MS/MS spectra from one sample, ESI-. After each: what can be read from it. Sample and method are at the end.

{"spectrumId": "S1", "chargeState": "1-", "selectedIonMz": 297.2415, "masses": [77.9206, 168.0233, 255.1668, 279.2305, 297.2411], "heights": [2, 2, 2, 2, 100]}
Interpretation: Composition C18H33O3-; not identified further. Eluted at 9.0 min. Collision energy 25.

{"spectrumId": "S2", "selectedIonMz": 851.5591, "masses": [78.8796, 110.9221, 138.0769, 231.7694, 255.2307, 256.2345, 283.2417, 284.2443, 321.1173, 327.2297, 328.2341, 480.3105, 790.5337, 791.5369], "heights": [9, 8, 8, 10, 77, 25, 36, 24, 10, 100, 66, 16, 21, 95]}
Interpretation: Composition C47H81NO10P-; not identified further. The selected precursor is its M+1 isotope peak. Eluted at 9.1 min. Collision energy 25.

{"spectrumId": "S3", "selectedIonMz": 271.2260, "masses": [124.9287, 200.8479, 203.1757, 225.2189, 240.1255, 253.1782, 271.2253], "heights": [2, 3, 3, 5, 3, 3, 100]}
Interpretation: Tentative composition C16H31O3-. Eluted at 9.2 min. Collision energy 25.

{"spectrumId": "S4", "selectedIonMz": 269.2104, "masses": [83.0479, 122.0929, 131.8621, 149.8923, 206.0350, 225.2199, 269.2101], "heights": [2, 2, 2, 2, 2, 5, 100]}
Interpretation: Tentative composition C16H29O3-. Eluted at 9.3 min. Collision energy 25.

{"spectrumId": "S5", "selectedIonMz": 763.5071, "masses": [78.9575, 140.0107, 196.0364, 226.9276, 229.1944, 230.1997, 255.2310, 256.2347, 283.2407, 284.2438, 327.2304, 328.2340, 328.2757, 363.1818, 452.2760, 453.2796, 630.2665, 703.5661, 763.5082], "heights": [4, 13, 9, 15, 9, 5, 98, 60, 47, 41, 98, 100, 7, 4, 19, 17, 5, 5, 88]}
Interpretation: Composition C43H73NO8P-; not identified further. Likely class: Glycerophospholipids. The selected precursor is its M+1 isotope peak. Eluted at 9.4 min. Collision energy 25.

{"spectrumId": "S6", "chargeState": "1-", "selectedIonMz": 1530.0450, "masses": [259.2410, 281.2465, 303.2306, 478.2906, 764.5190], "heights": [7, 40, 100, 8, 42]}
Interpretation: Composition C86H151N2O16P2-; not identified further. Likely class: Glycerophospholipids. This ion alone may not settle the call. Eluted at 9.5 min. Collision energy 25.
Peak assignments: m/z 478.2906 C23H45NO7P- | m/z 303.2306 C20H31O2- | m/z 281.2465 C18H33O2- | m/z 259.2410 C19H31-

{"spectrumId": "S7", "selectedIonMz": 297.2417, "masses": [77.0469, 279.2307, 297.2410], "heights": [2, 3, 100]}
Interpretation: Composition C18H33O3-; not identified further. A better scan would help confirm this. Eluted at 9.5 min. Collision energy 25.
Peak assignments: m/z 297.2410 precursor | m/z 279.2307 C18H31O2-

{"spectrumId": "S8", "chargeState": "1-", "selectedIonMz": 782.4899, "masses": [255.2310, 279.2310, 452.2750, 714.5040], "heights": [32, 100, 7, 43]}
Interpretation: A weak lead: PE 34:2, C39H74NO8P, [M-H+HCOONa]-. This ion alone may not settle the call. Eluted at 9.5 min. Collision energy 25.
Peak assignments: m/z 714.5040 C39H73NO8P- | m/z 452.2750 C21H43NO7P- | m/z 279.2310 C18H31O2- | m/z 255.2310 C16H31O2-

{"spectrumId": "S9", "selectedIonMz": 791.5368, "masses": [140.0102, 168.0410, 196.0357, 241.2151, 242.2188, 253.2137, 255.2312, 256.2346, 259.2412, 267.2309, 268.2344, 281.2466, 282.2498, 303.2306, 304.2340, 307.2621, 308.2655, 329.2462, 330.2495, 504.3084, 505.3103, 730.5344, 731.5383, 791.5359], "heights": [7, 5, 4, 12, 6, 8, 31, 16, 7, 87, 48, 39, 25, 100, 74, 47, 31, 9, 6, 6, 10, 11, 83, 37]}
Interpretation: Lipid PE 40:6 (C45H78NO8P, [M-H]-); chains and positions are not fixed. The selected precursor is its M+1 isotope peak. The spectrum may be mixed. Eluted at 9.6 min. Collision energy 25.

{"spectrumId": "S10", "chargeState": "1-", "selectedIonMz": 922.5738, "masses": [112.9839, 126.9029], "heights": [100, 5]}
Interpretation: Tentative composition C48H86NNaO12P-. This ion alone may not settle the call. Eluted at 9.6 min. Collision energy 25.
Peak assignments: m/z 112.9839 C2H2NaO4-

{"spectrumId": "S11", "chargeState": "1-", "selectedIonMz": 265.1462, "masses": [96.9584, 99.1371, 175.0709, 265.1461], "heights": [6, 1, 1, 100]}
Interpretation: Tentative composition C12H25O4S-. Eluted at 9.7 min. Collision energy 25.
Possible structures for C12H26O4S [M-H]- (probability): 0.30 Dodecyl sulfate, CCCCCCCCCCCCOS(=O)(=O)O | 0.70 none of these
Peak assignments: m/z 265.1461 precursor | m/z 96.9584 HO4S-

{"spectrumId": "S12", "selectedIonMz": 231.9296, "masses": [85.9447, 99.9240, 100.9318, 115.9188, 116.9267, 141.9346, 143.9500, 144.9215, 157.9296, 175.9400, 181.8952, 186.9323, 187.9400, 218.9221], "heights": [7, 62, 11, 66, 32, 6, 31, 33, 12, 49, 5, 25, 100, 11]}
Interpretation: Reads as inorganic or metal-containing ion. Eluted at 9.7 min. Collision energy 25.

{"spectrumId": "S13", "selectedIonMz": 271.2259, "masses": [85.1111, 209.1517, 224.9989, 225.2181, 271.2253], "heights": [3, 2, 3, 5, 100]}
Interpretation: Tentative composition C16H31O3-. Eluted at 9.9 min. Collision energy 25.

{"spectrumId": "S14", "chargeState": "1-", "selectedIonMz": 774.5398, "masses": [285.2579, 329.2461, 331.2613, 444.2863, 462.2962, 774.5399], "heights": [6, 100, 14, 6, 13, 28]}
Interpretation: A weak lead: PE O-40:7, C45H78NO7P, [M-H]-. Eluted at 10.0 min. Collision energy 25.
Peak assignments: m/z 774.5399 precursor | m/z 462.2962 C23H45NO6P- | m/z 444.2863 C23H43NO5P- | m/z 331.2613 C22H35O2- | m/z 329.2461 C22H33O2-

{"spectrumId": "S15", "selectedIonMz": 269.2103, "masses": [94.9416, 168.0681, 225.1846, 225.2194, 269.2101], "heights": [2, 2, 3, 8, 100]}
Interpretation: C16H29O3-; most likely C16H30O3 as [M-H]-. No structure assigned. Eluted at 10.0 min. Collision energy 25.

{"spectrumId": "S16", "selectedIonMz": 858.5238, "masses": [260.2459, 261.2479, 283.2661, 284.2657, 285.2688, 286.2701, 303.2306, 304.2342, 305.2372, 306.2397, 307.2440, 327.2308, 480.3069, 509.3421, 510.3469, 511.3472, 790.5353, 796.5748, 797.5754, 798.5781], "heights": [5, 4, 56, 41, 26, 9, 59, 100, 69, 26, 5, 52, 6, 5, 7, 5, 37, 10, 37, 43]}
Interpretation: Tentative composition C46H78NNaO10P-. This ion alone may not settle the call. The spectrum may be mixed. Eluted at 10.2 min. Collision energy 25.

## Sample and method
Mass spectrometer: Thermo Q Exactive Plus Orbitrap
Study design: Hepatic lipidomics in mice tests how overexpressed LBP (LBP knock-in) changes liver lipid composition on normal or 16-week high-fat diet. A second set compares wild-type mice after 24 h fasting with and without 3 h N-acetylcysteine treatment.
Method: negative mode, reversed phase C18
Run type: pooled QC
This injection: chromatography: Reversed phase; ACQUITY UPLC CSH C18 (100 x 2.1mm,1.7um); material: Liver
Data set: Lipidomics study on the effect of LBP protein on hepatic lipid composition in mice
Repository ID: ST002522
